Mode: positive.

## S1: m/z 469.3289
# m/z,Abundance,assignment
61.0650,4,C3H9O+
90.0436,5,
99.0127,3,
100.8535,4,
142.1817,4,
171.0056,11,
189.0165,13,C8H6NaO4+
262.7294,4,
329.1723,19,C18H26NaO4+
347.0576,5,
395.3199,4,
401.1796,4,
441.2254,5,
469.3302,100,C28H46NaO4+ (precursor)
Interpretation: Likely formula C28H46O4 ([M+Na]+, ion C28H46NaO4+). Likely class: Benzene and substituted derivatives. Retention 1442 s.
Structure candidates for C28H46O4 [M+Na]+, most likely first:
- Didecyl phthalate, CCCCCCCCCCOC(=O)c1ccccc1C(=O)OCCCCCCCCCC, p=0.11
- bis(5-methyl-2-propan-2-ylhexyl) benzene-1,2-dicarboxylate, CC(C)CCC(COC(=O)c1ccccc1C(=O)OCC(CCC(C)C)C(C)C)C(C)C, p=0.08
- bis(3,7-dimethyloctyl) benzene-1,2-dicarboxylate, CC(C)CCCC(C)CCOC(=O)c1ccccc1C(=O)OCCC(C)CCCC(C)C, p=0.05
- bis(2-propylheptyl) benzene-1,2-dicarboxylate, CCCCCC(CCC)COC(=O)c1ccccc1C(=O)OCC(CCC)CCCCC, p=0.05
- other, p=0.71

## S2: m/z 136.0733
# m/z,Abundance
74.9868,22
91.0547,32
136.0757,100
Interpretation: Tentative composition C6H11NNaO+. This scan alone may not settle the call. Retention 1447 s.

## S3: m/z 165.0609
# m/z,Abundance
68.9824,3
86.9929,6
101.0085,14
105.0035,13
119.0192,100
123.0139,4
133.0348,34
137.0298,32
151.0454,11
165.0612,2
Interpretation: Reads as magnesium adduct ion (MgC4H13O5+). Retention 1442 s.

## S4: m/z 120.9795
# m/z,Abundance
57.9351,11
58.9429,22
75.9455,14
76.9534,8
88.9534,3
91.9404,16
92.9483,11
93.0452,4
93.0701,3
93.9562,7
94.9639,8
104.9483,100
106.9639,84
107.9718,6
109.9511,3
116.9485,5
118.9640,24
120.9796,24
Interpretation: Likely inorganic or metal-containing ion. Retention 1446 s.

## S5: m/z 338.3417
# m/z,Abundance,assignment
55.0545,18,C4H7+
57.0702,62,C4H9+
67.0544,20,C5H7+
69.0701,75,C5H9+
71.0857,53,C5H11+
81.0701,50,C6H9+
83.0857,100,C6H11+
85.1013,33,C6H13+
86.0602,13,C4H8NO+
93.0701,15,C7H9+
95.0857,55,C7H11+
97.0650,25,C6H9O+
97.1014,100,C7H13+
100.0759,29,C5H10NO+
107.0857,20,C8H11+
109.1014,38,C8H13+
111.0806,27,C7H11O+
111.1170,53,C8H15+
114.0916,39,C6H12NO+
121.1014,40,C9H13+
123.1170,26,C9H15+
125.0963,22,C8H13O+
125.1327,19,C9H17+
128.1072,27,C7H14NO+
135.1170,47,C10H15+
137.1327,11,C10H17+
139.1120,18,C9H15O+
142.1229,15,C8H16NO+
149.1328,39,C11H17+
153.1276,13,C10H17O+
156.1385,10,C9H18NO+
163.1484,23,C12H19+
177.1642,14,C13H21+
303.3047,41,C22H39+
321.3155,30,C22H41O+
338.3420,57,C22H44NO+ (precursor)
Interpretation: Likely formula C22H43NO ([M+H]+, ion C22H44NO+). Likely class: Fatty Acyls. Retention 1442 s.

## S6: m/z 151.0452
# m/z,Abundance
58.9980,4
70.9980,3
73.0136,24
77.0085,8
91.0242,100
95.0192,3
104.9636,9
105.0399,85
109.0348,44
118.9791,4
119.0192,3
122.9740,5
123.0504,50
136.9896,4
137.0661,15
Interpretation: Neutral losses: CO to 123.0504, C2H2O to 109.0348, CH2O2 to 105.0399, C2H4O2 to 91.0242. Retention 1443 s.

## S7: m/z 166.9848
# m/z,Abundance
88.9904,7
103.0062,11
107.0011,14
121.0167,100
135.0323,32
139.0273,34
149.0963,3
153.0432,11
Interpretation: Likely inorganic or metal-containing ion. This scan alone may not settle the call. Retention 1451 s.

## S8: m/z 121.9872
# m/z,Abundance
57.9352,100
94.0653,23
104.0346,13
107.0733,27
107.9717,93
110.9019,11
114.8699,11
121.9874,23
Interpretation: Likely inorganic or metal-containing ion. Retention 1447 s.

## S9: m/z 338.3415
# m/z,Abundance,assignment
55.0545,18,C4H7+
57.0702,64,C4H9+
67.0544,18,C5H7+
69.0700,75,C5H9+
71.0857,53,C5H11+
81.0700,52,C6H9+
83.0857,98,C6H11+
85.1013,28,C6H13+
86.0601,10,C4H8NO+
93.0701,14,C7H9+
95.0857,59,C7H11+
97.0650,22,C6H9O+
97.1014,100,C7H13+
100.0758,32,C5H10NO+
107.0857,19,C8H11+
109.1014,44,C8H13+
111.0806,25,C7H11O+
111.1170,58,C8H15+
114.0915,46,C6H12NO+
121.1013,36,C9H13+
123.1170,23,C9H15+
125.0963,21,C8H13O+
125.1327,19,C9H17+
128.1071,28,C7H14NO+
135.1170,46,C10H15+
137.1327,12,C10H17+
139.1120,15,C9H15O+
142.1229,15,C8H16NO+
149.1327,36,C11H17+
153.1279,12,C10H17O+
156.1387,10,C9H18NO+
163.1483,23,C12H19+
177.1639,14,C13H21+
303.3048,39,C22H39+
321.3154,31,C22H41O+
338.3418,71,C22H44NO+ (precursor)
Interpretation: Likely formula C22H43NO ([M+H]+, ion C22H44NO+). Likely class: Fatty Acyls. Retention 1453 s.

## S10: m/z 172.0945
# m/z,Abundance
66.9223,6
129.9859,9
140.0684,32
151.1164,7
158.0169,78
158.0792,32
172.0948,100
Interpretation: Reads as magnesium adduct ion (MgC7H16O3+). Retention 1446 s.

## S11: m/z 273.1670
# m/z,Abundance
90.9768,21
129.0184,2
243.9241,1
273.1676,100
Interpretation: Likely inorganic or metal-containing ion. This scan alone may not settle the call. Retention 1442 s.

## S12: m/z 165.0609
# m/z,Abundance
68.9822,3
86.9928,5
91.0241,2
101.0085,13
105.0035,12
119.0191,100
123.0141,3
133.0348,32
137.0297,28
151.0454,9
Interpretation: Reads as magnesium adduct ion (MgC4H13O5+). Retention 1453 s.

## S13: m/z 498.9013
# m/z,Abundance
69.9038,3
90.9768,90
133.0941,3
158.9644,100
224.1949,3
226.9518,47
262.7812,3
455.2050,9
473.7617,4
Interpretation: Reads as salt cluster ion (C7H3O10F6Na6+). Retention 1444 s.

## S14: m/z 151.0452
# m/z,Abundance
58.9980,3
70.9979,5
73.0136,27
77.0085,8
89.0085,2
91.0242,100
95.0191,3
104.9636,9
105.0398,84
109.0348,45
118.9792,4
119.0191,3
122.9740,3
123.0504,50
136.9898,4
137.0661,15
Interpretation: Neutral losses: CO to 123.0504, C2H2O to 109.0348, CH2O2 to 105.0398, C2H4O2 to 91.0242. Retention 1454 s.

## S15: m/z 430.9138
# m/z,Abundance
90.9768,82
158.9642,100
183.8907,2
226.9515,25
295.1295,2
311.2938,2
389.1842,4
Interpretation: Reads as salt cluster ion (C6H6O12Na7+). Retention 1450 s.

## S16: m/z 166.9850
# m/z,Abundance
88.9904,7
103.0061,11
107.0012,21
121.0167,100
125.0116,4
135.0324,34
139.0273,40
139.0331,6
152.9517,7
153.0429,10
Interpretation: Likely inorganic or metal-containing ion. This scan alone may not settle the call. Retention 1440 s.

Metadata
MS platform: Q Exactive HF
Preparation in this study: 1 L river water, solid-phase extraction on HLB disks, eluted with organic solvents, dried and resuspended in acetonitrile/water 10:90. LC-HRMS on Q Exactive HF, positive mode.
Setting: river, Luxembourg monitoring
Material: river surface water
Extract: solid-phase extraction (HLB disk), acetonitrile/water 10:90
Method: LC-HRMS Q Exactive HF, positive mode
Project: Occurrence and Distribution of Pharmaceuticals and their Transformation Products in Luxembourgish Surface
